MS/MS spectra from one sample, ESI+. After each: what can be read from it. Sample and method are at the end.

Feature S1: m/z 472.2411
    472.241	100.00 "C20H34N5O8+ (precursor)"
    358.209	17.90 "C15H28N5O5+"
    229.155	15.56 "C11H21N2O3+"
    175.119	13.53 "C6H15N4O2+"
    128.082	13.48 "C5H10N3O+"
    288.203	12.30 "C12H26N5O3+"
    341.182	8.07 "C15H25N4O5+"
    185.092	7.37 "C8H13N2O3+"
    116.071	6.27 "C5H10NO2+"
    110.071	5.09 "C5H8N3+"
    158.093	5.00 "C6H12N3O2+"
    155.082	4.66 "C7H11N2O2+"
    129.102	4.36 "C6H13N2O+"
    298.177	4.23 "C14H24N3O4+"
    244.094	3.80 "C11H16O6+•"
    286.177	3.79 "C13H24N3O4+"
    215.139	3.78 "C10H19N2O3+"
    280.166	3.68 "C14H22N3O3+"
    197.129	3.62 "C10H17N2O2+"
    120.081	3.59
    136.076	3.55 "C8H10NO+"
    167.082	3.53 "C8H11N2O2+"
    299.160	3.43 "C14H23N2O5+"
    243.134	3.39 "C11H19N2O4+"
    227.103	3.26 "C10H15N2O4+"
    245.077	3.18 "C9H13N2O6+"
    102.055	3.14 "C4H8NO2+"
    454.229	2.98
Ion formula probably C20H34N5O8+. This scan alone may not settle the call. Observed at 120 s.

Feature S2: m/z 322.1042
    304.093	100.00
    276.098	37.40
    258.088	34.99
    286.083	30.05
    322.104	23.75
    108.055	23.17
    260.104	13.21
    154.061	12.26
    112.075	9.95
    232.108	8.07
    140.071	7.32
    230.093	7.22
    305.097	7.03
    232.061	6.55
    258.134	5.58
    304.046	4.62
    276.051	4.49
Neutral losses: H2O to 304.093, 2 H2O to 286.083, CH2O2 to 276.098, CH2O2 + H2O to 258.088. Candidate ion formulas, none certain: C14H16N3O6+, score 0.63. If right, neutral C14H15N3O6, [M+H]+. Under C14H16N3O6+: fragments: 304.093 C14H14N3O5+, 286.083 C14H12N3O4+, 276.098 C13H14N3O4+, 276.051 C13H10NO6+, 260.104 C13H14N3O3+, 258.088 C13H12N3O3+, 232.108 C12H14N3O2+, 232.061 C12H10NO4+, 230.093 C12H12N3O2+, 154.061 C6H8N3O2+, 140.071 C7H10NO2+, 112.075 C6H10NO+, 108.055 C5H6N3+. Observed at 123 s.

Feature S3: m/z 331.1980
    331.198	100.00 "C14H27N4O5+ (precursor)"
    175.119	79.49 "C6H15N4O2+"
    296.077	26.46
    254.139	11.16 "C13H20NO4+ loss of CH7N3O"
    240.051	11.00
    296.161	7.89 "C14H22N3O4+ loss of H2O + NH3"
    268.082	7.35
    196.061	6.59
    158.093	6.49 "C6H12N3O2+"
    185.165	6.08 "C10H21N2O+"
    120.081	6.06
    116.071	5.78 "C5H10NO2+"
    173.129	5.75 "C8H17N2O2+"
    253.155	5.71 "C13H21N2O3+ loss of CH6N2O2"
    313.188	5.47 "C14H25N4O4+ loss of H2O"
    224.092	5.33 "C11H14NO4+"
    278.150	5.17 "C14H20N3O3+ loss of 2 H2O + NH3"
    187.144	4.74 "C9H19N2O2+"
    272.172	4.61
    132.102	4.06 "C6H14NO2+"
    156.102	3.84 "C8H14NO2+"
    268.166	3.77 "C13H22N3O3+ loss of CH5NO2"
    252.087	3.69
    112.087	3.62 "C5H10N3+"
    171.113	3.62 "C8H15N2O2+"
    297.080	3.33
    201.123	3.23 "C9H17N2O3+"
Ion C14H27N4O5+, likely [M+H]+ of C14H26N4O5; structure open. Likely class: Carboxylic acids and derivatives. Observed at 121 s.

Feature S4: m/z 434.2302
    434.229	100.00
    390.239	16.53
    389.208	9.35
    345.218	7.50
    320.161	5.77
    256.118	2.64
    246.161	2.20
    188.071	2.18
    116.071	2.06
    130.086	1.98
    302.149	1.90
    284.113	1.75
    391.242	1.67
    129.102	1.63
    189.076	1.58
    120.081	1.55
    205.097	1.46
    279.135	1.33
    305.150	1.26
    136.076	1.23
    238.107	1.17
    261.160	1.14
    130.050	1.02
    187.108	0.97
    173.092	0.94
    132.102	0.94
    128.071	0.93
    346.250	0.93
Low-mass fragments fit 173.092 C7H13N2O3+, 136.076 C8H10NO+, 132.102 C6H14NO2+, 130.086 C6H12NO2+, 130.050 C5H8NO3+, 129.102 C6H13N2O+, 128.071 C6H10NO2+, 116.071 C5H10NO2+. Observed at 124 s.

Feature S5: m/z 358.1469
    238.108	100.00 "C12H16NO4+"
    103.039	59.42 "C4H7O3+"
    358.150	49.85 "C16H24NO8+ (precursor)"
    209.056	42.80
    132.102	40.38 "C6H14NO2+"
    294.146	34.16
    227.067	26.44
    133.086	25.98 "C6H13O3+"
    256.118	25.83 "C12H18NO5+"
    242.066	25.44 "C10H12NO6+"
    226.119	25.24
    194.118	24.57 "C11H16NO2+"
    220.097	23.88 "C12H14NO3+"
    174.113	22.88 "C8H16NO3+"
    247.129	21.59
    312.157	20.97
    313.140	19.76
    183.149	19.21
    214.071	17.86 "C9H12NO5+"
    181.061	15.64
    116.071	14.31 "C5H10NO2+"
    139.039	14.10 "C7H7O3+"
    201.124	13.43
    227.103	13.22
    340.138	12.05
    211.144	11.79
    192.102	11.06 "C11H14NO2+"
    199.108	10.86
Ion formula probably C16H24NO8+. Observed at 121 s.

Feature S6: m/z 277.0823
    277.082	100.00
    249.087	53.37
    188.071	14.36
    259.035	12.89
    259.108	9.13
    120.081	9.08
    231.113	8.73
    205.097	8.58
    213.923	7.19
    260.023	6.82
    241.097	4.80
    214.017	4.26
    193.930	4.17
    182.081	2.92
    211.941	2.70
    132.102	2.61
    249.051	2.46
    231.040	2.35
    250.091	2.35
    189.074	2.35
Neutral losses: CO to 249.087. Candidate ion formulas, none certain: C13H13N2O5+, score 0.32. Observed at 124 s.

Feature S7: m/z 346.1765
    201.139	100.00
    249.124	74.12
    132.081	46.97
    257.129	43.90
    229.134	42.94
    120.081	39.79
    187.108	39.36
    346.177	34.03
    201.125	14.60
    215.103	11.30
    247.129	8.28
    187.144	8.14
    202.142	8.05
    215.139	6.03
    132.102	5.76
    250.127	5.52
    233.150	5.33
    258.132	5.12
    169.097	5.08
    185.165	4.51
Candidate ion formulas, none certain: C18H24N3O4+, score 0.85. If right, neutral C18H23N3O4, [M+H]+. Under C18H24N3O4+: fragment formulas: 257.129 C15H17N2O2+, 249.124 C13H17N2O3+, 229.134 C14H17N2O+, 215.139 C10H19N2O3+, 215.103 C9H15N2O4+, 201.139 C13H17N2+, 187.144 C9H19N2O2+, 187.108 C8H15N2O3+, 169.097 C8H13N2O2+, 132.102 C6H14NO2+, 132.081 C9H10N+. Observed at 126 s.

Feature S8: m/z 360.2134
    343.093	100.00
    185.165	97.95 "C10H21N2O+"
    201.124	40.43 "C9H17N2O3+"
    247.129	33.42 "C10H19N2O5+"
    213.160	31.10 "C11H21N2O2+"
    215.139	30.79 "C10H19N2O3+"
    158.097	24.40 "C11H12N+"
    229.119	19.93 "C10H17N2O4+"
    148.061	18.24 "C5H10NO4+"
    197.129	16.89 "C10H17N2O2+"
    243.134	16.16 "C11H19N2O4+"
    132.102	15.87 "C6H14NO2+"
    118.086	15.12 "C5H12NO2+"
    183.113	12.81 "C9H15N2O2+"
    238.108	7.40
    129.102	7.12 "C6H13N2O+"
    145.050	6.82 "C6H9O4+"
    313.140	6.68
    102.055	6.63 "C4H8NO2+"
    315.098	6.27
    261.145	6.18 "C11H21N2O5+ loss of C5H9NO"
    130.050	5.86 "C5H8NO3+"
    231.170	5.29 "C11H23N2O3+"
    116.071	5.24 "C5H10NO2+"
    185.056	5.08 "C7H9N2O4+"
    186.112	4.91 "C9H16NO3+"
    225.124	4.89 "C11H17N2O3+"
    325.083	4.65
Ion C16H30N3O6+, likely [M+H]+ of C16H29N3O6; structure open. Observed at 126 s.

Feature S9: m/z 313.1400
    249.124	100.00 "C13H17N2O3+ loss of CH2O2 + H2O"
    129.102	74.61 "C6H13N2O+"
    277.119	70.70 "C14H17N2O4+ loss of 2 H2O"
    295.129	42.55 "C14H19N2O5+ loss of H2O"
    169.134	27.69 "C9H17N2O+"
    197.129	12.33 "C10H17N2O2+"
    139.039	9.00 "C7H7O3+"
    116.071	8.69 "C5H10NO2+"
    313.140	6.36 "C14H21N2O6+ (precursor)"
    250.127	5.83
    278.122	5.68
    296.077	4.72
    267.134	4.51 "C13H19N2O4+ loss of CH2O2"
    170.137	4.41
    211.144	4.35 "C11H19N2O2+"
Ion C14H21N2O6+, likely [M+H]+ of C14H20N2O6; structure open. Observed at 117 s.

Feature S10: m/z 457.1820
    255.113	100.00
    277.119	91.80 "C14H17N2O4+"
    227.118	58.84 "C14H15N2O+"
    301.119	46.75
    319.129	44.34 "C16H19N2O5+"
    273.124	41.77 "C15H17N2O3+"
    231.113	39.40 "C13H15N2O2+"
    166.086	36.45 "C9H12NO2+"
    126.055	28.17 "C6H8NO2+"
    373.140	23.17 "C19H21N2O6+ loss of CH8O4"
    120.081	15.21
    373.176	14.82
    355.130	14.51 "C19H19N2O5+"
    311.160	10.99 "C15H23N2O5+"
    256.117	9.81
    278.122	7.79
    274.108	7.39 "C15H16NO4+"
    342.155	6.62 "C16H24NO7+"
    337.140	6.56 "C16H21N2O6+"
    244.097	6.41 "C14H14NO3+"
    259.108	6.34 "C14H15N2O3+"
    231.098	6.25 "C9H15N2O5+"
    175.119	6.12
    116.071	5.61 "C5H10NO2+"
    144.066	5.55 "C6H10NO3+"
    228.122	5.40
    144.081	5.28 "C10H10N+"
    215.139	5.10 "C10H19N2O3+"
Ion C20H29N2O10+, likely [M+H]+ of C20H28N2O10; structure open. Observed at 118 s.

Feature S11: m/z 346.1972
    187.108	100.00 "C8H15N2O3+"
    201.124	40.53 "C9H17N2O3+"
    247.129	23.69 "C10H19N2O5+ loss of C5H9NO"
    215.103	19.82 "C9H15N2O4+"
    132.102	8.47 "C6H14NO2+"
    201.138	8.23 "C13H17N2+"
    169.097	6.08 "C8H13N2O2+"
    249.124	5.45 "C13H17N2O3+ loss of C2H11NO3"
    229.119	5.26 "C10H17N2O4+"
    188.111	4.74
    132.081	4.57 "C9H10N+"
    120.081	4.32
[M+H]+ of C15H27N3O6; a weak lead is Ile-Asp-Val, CCC(C)C(N)C(=O)NC(CC(=O)O)C(=O)NC(C(=O)O)C(C)C or something close to it. Likely class: Polypeptides. Observed at 121 s.

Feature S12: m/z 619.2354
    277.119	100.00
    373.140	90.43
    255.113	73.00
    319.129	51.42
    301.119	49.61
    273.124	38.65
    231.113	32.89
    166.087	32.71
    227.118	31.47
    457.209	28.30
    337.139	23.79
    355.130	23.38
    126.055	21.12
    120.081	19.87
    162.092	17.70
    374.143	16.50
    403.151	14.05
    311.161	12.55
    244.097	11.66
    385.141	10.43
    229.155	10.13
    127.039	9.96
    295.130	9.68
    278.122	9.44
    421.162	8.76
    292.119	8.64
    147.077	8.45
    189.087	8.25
Low-mass fragments fit 166.087 C9H12NO2+, 147.077 C5H11N2O3+, 127.039 C6H7O3+, 126.055 C6H8NO2+. Observed at 115 s.

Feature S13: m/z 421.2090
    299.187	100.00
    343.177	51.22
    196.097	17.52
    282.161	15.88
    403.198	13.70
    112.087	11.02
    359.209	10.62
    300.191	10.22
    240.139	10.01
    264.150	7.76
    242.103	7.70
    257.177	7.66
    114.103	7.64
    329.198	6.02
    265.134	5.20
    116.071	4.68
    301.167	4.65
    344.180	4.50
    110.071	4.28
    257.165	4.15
Neutral losses: H2O to 403.198. Low-mass fragments fit 114.103 C5H12N3+, 112.087 C5H10N3+. Candidate ion formulas, none certain: C20H29N4O6+, score 0.20. Observed at 115 s.

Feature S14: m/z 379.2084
    259.166	100.00 "C12H23N2O4+"
    114.091	95.26 "C6H12NO+"
    281.113	37.87 "C13H17N2O5+ loss of C3H14O3"
    217.155	29.57 "C10H21N2O3+"
    295.166	28.30 "C15H23N2O4+ loss of CH8O4"
    213.160	16.30 "C11H21N2O2+"
    120.081	9.44
    235.108	8.91
    260.169	7.10
    241.155	6.72 "C12H21N2O3+"
    166.086	6.24 "C9H12NO2+"
    215.103	5.20 "C9H15N2O4+"
    343.187	4.74 "C16H27N2O6+ loss of 2 H2O"
    160.097	4.52 "C7H14NO3+"
    325.176	4.08 "C16H25N2O5+ loss of 3 H2O"
Ion C16H31N2O8+, likely [M+H]+ of C16H30N2O8; structure open. Observed at 120 s.

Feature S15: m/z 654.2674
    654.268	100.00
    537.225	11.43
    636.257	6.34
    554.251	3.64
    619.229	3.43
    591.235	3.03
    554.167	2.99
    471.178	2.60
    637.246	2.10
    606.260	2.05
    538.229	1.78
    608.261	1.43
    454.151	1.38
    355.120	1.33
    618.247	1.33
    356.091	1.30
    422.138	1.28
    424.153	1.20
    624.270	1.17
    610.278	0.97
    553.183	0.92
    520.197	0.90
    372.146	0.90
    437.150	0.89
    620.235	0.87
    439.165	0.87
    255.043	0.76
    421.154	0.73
Neutral losses: H2O to 636.257, 2 H2O to 618.247, CH2O2 to 608.261. Observed at 120 s.

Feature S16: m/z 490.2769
    454.255	100.00 "C22H36N3O7+ loss of 2 H2O"
    406.234	98.73 "C21H32N3O5+ loss of CH8O4"
    127.087	71.58 "C6H11N2O+"
    155.082	53.08 "C7H11N2O2+"
    436.245	44.85 "C22H34N3O6+ loss of 3 H2O"
    336.156	22.09
    309.181	21.98 "C16H25N2O4+"
    232.118	20.23 "C10H18NO5+"
    455.259	15.49
    407.238	13.89
    418.234	13.84 "C22H32N3O5+ loss of H8O4"
    171.077	13.61 "C7H11N2O3+"
    337.176	11.27
    291.171	8.98
    301.156	8.88
    211.145	7.74 "C11H19N2O2+"
    319.166	7.32
    229.118	7.12 "C10H17N2O4+"
    433.209	6.76
    437.249	6.63
    225.124	6.40 "C11H17N2O3+"
    129.102	6.32 "C6H13N2O+"
    263.175	6.15 "C15H23N2O2+"
    196.097	5.98 "C10H14NO3+"
    268.130	5.92 "C12H18N3O4+"
    328.223	5.90 "C16H30N3O4+"
    116.071	5.67 "C5H10NO2+"
    345.202	5.37 "C16H29N2O6+"
Ion formula probably C22H40N3O9+. This scan alone may not settle the call. Observed at 125 s.

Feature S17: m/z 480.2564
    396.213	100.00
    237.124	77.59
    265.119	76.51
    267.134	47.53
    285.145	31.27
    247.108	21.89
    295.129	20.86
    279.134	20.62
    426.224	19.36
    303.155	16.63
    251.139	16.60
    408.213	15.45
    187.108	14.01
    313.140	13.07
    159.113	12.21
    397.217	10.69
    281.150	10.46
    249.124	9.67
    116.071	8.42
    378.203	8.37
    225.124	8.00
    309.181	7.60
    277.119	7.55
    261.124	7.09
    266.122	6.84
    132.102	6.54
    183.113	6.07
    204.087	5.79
Low-mass fragments fit 159.113 C7H15N2O2+, 132.102 C6H14NO2+, 116.071 C5H10NO2+. Candidate ion formulas, none certain: C21H34N7O6+, score 0.09. Observed at 115 s.

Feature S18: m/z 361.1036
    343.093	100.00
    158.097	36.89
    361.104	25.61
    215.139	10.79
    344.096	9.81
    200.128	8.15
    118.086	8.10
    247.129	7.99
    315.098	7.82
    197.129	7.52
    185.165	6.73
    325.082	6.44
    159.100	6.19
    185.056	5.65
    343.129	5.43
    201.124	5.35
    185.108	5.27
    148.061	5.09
Neutral losses: H2O to 343.093. Low-mass fragments fit 158.097 C11H12N+, 148.061 C5H10NO4+, 118.086 C5H12NO2+. Candidate ion formulas, none certain: C12H22N2NaO7S+, score 0.49. Observed at 124 s.

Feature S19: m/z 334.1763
    217.134	100.00 "C13H17N2O+"
    237.124	35.21 "C12H17N2O3+ loss of C5H7NO"
    245.129	28.71 "C14H17N2O2+ loss of C3H7NO2"
    120.081	24.12
    288.144	13.72
    104.053	11.74
    289.157	10.75
    130.065	8.58 "C9H8N+"
    151.084	8.22
    334.177	8.14 "C17H24N3O4+ (precursor)"
    188.071	7.88 "C11H10NO2+"
    218.137	7.75
    150.059	6.13
    142.086	6.06 "C7H12NO2+"
    270.123	5.62 "C15H16N3O2+ loss of C2H8O2"
    316.166	5.38 "C17H22N3O3+ loss of H2O"
    244.097	4.89 "C14H14NO3+ loss of C3H10N2O"
    263.139	4.72 "C14H19N2O3+ loss of C3H5NO"
    157.076	4.69 "C10H9N2+"
    158.118	4.49 "C8H16NO2+"
    255.134	4.19 "C12H19N2O4+ loss of C5H5N"
    209.129	4.19 "C11H17N2O2+"
[M+H]+ of C17H23N3O4; a weak lead is Pro-Phe-Ala, CC(NC(=O)C(Cc1ccccc1)NC(=O)C1CCCN1)C(=O)O or something close to it. Observed at 121 s.
Candidates for C17H23N3O4 [M+H]+, with the chance of each: Pro-Phe-Ala, CC(NC(=O)C(Cc1ccccc1)NC(=O)C1CCCN1)C(=O)O: 36%; none of these: 64%

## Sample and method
Organism: Streptomyces sp. BK447
Mass spectrometer: Q Exactive
Study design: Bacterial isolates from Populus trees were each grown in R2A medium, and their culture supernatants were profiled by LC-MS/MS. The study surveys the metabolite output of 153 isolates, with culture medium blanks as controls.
Sample metadata: strain: Streptomyces sp. BK447; extract: methanol-water (1:1); medium: R2A; material: culture supernatant; method: C18 reverse phase, positive mode, Q Exactive
Dataset: Populus trees 153 microbial isolates
Repository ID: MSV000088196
